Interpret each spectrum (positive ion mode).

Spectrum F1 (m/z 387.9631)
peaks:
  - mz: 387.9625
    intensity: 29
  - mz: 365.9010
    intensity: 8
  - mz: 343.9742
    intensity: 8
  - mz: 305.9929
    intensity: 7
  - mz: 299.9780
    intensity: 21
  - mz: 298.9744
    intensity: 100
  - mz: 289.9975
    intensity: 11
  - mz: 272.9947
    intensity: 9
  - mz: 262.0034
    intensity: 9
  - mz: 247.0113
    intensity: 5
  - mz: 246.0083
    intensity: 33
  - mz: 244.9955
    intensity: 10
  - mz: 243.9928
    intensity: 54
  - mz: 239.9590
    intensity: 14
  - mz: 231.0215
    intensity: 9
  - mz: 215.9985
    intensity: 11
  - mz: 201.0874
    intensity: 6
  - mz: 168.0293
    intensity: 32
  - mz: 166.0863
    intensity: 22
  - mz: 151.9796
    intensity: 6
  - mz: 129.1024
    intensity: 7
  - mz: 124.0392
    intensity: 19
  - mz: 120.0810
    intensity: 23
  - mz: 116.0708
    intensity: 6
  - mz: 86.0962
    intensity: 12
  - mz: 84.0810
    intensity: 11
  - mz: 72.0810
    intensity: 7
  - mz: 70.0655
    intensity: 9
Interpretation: Fragments with one fitting formula: 120.0810 C8H10N+, 116.0708 C5H10NO2+, 86.0962 C5H12N+, 84.0810 C5H10N+, 72.0810 C4H10N+, 70.0655 C4H8N+. Often a marker: 120.0810 (phenylalanine immonium); isomers are possible. Formula: undetermined. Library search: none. RT = 0.5 min

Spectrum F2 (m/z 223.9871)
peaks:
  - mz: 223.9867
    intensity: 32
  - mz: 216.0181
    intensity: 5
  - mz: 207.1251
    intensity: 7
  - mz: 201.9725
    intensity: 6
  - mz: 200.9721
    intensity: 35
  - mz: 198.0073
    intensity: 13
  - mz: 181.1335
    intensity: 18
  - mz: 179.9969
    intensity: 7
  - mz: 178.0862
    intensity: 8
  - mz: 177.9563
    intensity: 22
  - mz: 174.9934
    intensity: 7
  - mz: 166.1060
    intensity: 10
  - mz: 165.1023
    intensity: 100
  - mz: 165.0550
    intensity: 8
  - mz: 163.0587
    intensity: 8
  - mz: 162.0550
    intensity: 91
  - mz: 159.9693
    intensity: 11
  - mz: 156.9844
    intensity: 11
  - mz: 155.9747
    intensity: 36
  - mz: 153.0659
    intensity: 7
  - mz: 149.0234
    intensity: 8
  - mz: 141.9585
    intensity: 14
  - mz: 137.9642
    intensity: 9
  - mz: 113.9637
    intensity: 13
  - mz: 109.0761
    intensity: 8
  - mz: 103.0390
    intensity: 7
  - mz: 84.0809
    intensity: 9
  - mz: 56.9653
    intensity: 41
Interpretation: Reads as inorganic or metal-containing ion. A better scan would help confirm this. (p = 0.78). RT = 0.5 min

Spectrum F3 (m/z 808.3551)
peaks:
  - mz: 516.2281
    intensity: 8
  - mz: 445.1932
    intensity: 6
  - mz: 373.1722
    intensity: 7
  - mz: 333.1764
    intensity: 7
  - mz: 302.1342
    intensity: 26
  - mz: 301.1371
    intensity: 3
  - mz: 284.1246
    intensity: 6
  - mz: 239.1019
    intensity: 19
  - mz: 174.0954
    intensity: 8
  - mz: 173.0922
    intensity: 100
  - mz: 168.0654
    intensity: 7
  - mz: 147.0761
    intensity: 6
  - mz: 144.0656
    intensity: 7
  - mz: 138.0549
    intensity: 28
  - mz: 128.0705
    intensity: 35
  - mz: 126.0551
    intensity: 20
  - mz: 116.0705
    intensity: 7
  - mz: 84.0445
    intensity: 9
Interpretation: [M+H]+ of C32H53N7O17; a weak lead is CC(=O)NC1C(O)OC(CO)C(O)C1OC(C)C(=O)NC(C)C(=O)NC(CCC(=O)NC(CCCC(N)C(=O)O)C(=O)NC(C)C(=O)NC(C)C(=O)O)C(=O)O or something close to it. (p = 0.50). RT = 0.5 min.
Peaks: 333.1764 = C13H25N4O6+; 239.1019 = C11H15N2O4+; 173.0922 = C7H13N2O3+; 168.0654 = C8H10NO3+; 147.0761 = C5H11N2O3+; 144.0656 = C6H10NO3+; 138.0549 = C7H8NO2+; 128.0705 = C6H10NO2+; 126.0551 = C6H8NO2+; 116.0705 = C5H10NO2+; 84.0445 = C4H6NO+
Candidates for C32H53N7O17 [M+H]+, with the chance of each: CC(=O)NC1C(O)OC(CO)C(O)C1OC(C)C(=O)NC(C)C(=O)NC(CCC(=O)NC(CCCC(N)C(=O)O)C(=O)NC(C)C(=O)NC(C)C(=O)O)C(=O)O 0.38; CC(=O)NC1C(O)OC(CO)C(O)C1OC(C)C(=O)NC(C)C(=O)NC(C)C(=O)NC(CCC(=O)NC(CCCC(N)C(=O)O)C(=O)NC(C)C(=O)O)C(=O)O (in silico) 0.03; none of these 0.59

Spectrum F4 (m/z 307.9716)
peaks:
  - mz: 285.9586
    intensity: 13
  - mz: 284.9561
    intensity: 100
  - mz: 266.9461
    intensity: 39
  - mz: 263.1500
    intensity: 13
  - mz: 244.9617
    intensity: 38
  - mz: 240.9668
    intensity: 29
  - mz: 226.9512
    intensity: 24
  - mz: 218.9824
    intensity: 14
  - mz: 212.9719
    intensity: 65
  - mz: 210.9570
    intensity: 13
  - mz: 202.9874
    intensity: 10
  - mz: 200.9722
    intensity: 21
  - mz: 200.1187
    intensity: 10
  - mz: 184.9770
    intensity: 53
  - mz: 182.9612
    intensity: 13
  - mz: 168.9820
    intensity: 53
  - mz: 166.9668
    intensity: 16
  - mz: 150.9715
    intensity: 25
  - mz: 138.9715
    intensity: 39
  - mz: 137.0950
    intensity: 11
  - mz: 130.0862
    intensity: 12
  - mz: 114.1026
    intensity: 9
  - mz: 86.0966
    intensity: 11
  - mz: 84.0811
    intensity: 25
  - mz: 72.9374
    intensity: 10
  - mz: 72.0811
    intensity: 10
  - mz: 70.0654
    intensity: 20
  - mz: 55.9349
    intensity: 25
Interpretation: Reads as inorganic or metal-containing ion. (p = 0.80). RT = 0.5 min

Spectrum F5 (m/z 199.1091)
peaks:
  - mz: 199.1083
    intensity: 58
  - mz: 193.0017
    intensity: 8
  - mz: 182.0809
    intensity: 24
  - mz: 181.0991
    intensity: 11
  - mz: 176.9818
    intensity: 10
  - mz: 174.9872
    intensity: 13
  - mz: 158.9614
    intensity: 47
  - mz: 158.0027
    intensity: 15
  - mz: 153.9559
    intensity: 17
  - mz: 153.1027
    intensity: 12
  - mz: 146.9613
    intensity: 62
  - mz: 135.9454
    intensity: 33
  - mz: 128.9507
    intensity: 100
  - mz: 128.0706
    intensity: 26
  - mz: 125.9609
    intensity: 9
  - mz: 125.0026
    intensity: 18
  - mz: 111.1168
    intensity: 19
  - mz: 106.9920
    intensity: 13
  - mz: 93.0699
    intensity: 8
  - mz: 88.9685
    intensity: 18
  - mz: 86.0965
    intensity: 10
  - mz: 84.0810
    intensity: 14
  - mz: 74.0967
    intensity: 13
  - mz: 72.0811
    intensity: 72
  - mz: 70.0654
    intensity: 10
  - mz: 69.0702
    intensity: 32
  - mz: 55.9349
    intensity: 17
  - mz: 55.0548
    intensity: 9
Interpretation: Ion formula C9H15N2O3+; adduct and structure open. A better scan would help confirm this. Some main peaks are unassigned, so the spectrum may be mixed. RT = 0.5 min

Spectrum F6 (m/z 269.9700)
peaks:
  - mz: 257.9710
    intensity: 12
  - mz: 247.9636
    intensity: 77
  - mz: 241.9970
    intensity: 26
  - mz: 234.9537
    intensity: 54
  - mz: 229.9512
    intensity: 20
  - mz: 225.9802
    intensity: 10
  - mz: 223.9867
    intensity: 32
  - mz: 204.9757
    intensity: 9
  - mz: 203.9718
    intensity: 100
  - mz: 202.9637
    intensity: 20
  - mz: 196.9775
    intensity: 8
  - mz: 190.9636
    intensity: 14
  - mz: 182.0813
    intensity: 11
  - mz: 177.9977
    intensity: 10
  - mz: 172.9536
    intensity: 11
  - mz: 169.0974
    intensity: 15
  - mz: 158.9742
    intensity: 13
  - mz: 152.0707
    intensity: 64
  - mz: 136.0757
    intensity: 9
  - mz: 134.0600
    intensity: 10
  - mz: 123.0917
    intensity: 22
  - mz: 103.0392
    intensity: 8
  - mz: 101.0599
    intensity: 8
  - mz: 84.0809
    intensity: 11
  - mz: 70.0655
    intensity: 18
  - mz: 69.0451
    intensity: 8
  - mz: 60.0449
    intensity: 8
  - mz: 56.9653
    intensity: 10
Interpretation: Reads as metal adduct ion. (p = 0.52). RT = 0.5 min

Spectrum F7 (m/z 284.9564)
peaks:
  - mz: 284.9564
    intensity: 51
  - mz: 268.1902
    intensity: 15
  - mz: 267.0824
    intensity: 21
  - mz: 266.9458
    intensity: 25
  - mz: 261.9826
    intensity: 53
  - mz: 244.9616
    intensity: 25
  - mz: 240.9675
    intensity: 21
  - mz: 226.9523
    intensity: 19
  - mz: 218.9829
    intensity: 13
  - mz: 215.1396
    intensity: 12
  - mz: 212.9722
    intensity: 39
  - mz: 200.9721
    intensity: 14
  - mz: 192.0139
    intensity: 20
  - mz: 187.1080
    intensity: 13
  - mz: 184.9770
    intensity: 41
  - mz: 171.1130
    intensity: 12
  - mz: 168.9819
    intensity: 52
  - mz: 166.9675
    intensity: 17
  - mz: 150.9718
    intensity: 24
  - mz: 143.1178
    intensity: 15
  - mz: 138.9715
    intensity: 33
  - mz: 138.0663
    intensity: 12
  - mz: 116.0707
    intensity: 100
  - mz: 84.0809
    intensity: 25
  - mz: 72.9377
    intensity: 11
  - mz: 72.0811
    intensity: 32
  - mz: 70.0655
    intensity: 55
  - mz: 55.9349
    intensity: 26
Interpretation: Precursor loses H2O to 266.9458, CO2 to 240.9675. Fragments with one fitting formula: 84.0809 C5H10N+, 72.0811 C4H10N+, 70.0655 C4H8N+. Often a marker: 84.0809 (lysine or pipecolate immonium), 70.0655 (proline immonium); isomers are possible. Formula: undetermined. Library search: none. RT = 0.5 min

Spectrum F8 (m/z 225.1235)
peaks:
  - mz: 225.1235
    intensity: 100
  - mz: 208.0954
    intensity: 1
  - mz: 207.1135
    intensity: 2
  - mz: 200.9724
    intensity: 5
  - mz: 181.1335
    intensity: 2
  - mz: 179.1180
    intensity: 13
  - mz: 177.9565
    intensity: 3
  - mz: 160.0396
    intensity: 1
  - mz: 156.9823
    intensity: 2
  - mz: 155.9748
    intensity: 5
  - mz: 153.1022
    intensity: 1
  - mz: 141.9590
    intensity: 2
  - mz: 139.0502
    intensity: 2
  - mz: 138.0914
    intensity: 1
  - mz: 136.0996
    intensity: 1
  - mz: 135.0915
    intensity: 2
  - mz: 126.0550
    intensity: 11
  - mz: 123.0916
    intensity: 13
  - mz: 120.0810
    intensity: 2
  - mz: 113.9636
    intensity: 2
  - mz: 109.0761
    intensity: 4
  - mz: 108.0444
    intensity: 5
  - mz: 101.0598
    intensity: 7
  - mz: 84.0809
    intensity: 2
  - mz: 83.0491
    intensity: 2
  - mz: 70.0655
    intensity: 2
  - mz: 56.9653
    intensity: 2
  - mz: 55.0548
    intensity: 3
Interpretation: Ion C11H17N2O3+, likely [M+H]+ of C11H16N2O3; structure open. (p = 0.72). RT = 0.4 min.
Peaks: 225.1235 = C11H17N2O3+ (precursor); 207.1135 = C11H15N2O2+; 181.1335 = C10H17N2O+; 179.1180 = C10H15N2O+; 153.1022 = C8H13N2O+; 139.0502 = C6H7N2O2+; 138.0914 = C8H12NO+; 136.0996 = C8H12N2+•; 135.0915 = C8H11N2+; 126.0550 = C6H8NO2+; 123.0916 = C7H11N2+; 120.0810 = C8H10N+; 109.0761 = C6H9N2+; 108.0444 = C6H6NO+; 101.0598 = C5H9O2+; 84.0809 = C5H10N+; 83.0491 = C5H7O+; 70.0655 = C4H8N+; 55.0548 = C4H7+

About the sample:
Organism: Rattus norvegicus
Instrument: Q Exactive
Preparation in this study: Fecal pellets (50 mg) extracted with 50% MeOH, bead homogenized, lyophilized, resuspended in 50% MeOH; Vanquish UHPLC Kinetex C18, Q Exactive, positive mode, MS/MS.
Material: feces
Project: ONR RatStudy
